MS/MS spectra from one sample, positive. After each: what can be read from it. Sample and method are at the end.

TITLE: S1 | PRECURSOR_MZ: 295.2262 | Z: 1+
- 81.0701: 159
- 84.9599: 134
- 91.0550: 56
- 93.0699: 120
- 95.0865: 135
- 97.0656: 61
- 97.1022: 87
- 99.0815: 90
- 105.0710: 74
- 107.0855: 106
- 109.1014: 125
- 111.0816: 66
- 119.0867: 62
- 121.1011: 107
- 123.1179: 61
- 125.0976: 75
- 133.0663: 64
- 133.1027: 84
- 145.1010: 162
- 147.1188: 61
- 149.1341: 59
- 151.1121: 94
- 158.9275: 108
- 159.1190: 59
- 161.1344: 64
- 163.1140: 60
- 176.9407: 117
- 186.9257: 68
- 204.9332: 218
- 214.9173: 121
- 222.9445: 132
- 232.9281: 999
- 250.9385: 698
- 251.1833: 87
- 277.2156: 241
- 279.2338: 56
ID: Ion formula probably C18H31O3+. Some main peaks are unassigned, so the spectrum may be mixed. Retention time: 225 s.

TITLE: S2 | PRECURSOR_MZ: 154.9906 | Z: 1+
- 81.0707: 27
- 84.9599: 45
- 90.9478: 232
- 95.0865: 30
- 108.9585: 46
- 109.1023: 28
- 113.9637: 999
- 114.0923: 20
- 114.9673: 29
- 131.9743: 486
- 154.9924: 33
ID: Likely inorganic or metal-containing ion. Estimated probability 0.80. Retention time: 228 s.

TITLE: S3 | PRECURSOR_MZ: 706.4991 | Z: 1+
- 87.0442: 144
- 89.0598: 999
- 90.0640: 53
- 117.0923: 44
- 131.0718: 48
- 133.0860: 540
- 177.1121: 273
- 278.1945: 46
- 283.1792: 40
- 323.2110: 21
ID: Likely formula C33H68O14 ([M+NH4]+, ion C33H72NO14+). Estimated probability 0.77. Retention time: 227 s.
Chance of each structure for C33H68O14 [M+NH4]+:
CCCCCCCOCCOCCOCCOCCOCCOCCOCCOCCOCCOCCOCCOCCOCCO (in silico): 0.20
none of these: 0.80
Peaks:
87.0442 C4H7O2+
89.0598 C4H9O2+
117.0923 C6H13O2+
133.0860 C6H13O3+
177.1121 C8H17O4+
278.1945 C13H28NO5+

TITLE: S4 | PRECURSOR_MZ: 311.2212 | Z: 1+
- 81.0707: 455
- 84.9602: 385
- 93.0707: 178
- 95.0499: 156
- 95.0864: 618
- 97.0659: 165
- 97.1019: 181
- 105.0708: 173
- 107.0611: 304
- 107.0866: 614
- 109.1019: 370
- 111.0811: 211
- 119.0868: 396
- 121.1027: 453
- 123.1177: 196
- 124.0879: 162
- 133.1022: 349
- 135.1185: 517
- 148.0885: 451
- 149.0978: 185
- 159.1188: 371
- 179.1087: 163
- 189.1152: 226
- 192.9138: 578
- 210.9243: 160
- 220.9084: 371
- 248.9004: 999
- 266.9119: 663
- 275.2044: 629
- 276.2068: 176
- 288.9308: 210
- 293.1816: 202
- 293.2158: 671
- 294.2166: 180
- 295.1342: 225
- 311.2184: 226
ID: Ion formula probably C18H31O4+. A better scan would help confirm this. Retention time: 228 s.

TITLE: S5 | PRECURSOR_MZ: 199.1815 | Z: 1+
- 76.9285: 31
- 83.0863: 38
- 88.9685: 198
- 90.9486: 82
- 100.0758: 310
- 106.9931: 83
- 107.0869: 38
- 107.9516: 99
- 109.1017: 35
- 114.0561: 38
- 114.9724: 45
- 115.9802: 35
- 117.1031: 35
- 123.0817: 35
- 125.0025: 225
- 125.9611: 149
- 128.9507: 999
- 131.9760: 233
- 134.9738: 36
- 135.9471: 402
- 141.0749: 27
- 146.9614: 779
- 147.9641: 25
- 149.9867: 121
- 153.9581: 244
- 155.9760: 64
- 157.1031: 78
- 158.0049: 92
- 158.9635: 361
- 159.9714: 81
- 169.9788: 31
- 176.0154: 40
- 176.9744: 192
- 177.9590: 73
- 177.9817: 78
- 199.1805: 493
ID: Ion formula probably C11H23N2O+. This ion alone may not settle the call. Some main peaks are unassigned, so the spectrum may be mixed. Retention time: 229 s.

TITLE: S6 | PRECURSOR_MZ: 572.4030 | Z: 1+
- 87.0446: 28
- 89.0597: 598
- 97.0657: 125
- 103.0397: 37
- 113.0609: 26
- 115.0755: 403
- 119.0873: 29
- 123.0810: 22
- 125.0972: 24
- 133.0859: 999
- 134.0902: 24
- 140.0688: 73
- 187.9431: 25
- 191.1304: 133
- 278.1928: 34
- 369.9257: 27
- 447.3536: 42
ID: Fragments with one fitting formula: 97.0657 C6H9O+, 89.0597 C4H9O2+. Possible markers: 89.0597 (polyethylene glycol unit). No confident formula. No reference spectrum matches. Retention time: 227 s.

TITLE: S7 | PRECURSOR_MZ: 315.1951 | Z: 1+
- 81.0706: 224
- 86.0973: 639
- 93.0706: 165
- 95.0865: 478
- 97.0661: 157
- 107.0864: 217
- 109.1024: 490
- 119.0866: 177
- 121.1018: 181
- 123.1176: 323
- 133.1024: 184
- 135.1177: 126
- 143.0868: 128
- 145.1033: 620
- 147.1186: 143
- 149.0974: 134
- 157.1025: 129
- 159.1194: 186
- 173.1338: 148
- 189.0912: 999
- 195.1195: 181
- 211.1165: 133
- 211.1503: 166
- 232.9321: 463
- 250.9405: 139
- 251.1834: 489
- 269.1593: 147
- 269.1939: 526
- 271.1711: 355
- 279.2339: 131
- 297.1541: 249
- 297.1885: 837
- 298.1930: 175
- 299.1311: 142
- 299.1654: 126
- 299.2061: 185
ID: Fragments with one fitting formula: 173.1338 C13H17+, 157.1025 C12H13+, 149.0974 C10H13O+, 143.0868 C11H11+, 135.1177 C10H15+, 133.1024 C10H13+, 123.1176 C9H15+, 121.1018 C9H13+, 119.0866 C9H11+, 109.1024 C8H13+, 107.0864 C8H11+, 97.0661 C6H9O+, 95.0865 C7H11+, 93.0706 C7H9+, 86.0973 C5H12N+, 81.0706 C6H9+. Possible markers: 86.0973 (leucine or isoleucine immonium). No confident formula. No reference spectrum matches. Retention time: 226 s.

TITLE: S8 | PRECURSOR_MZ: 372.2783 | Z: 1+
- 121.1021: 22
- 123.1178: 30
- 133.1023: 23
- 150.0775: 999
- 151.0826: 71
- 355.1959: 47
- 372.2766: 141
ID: Ion formula probably C20H38NO5+. A better scan would help confirm this. Retention time: 228 s.

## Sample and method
Species: Zea mays with Bacillus subtilis
Acquired on: Q-Exactive
Preparation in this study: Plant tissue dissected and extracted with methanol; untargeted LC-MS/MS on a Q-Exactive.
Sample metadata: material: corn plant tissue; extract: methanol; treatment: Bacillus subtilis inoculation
Title: Corn-Bacillus Interaction V
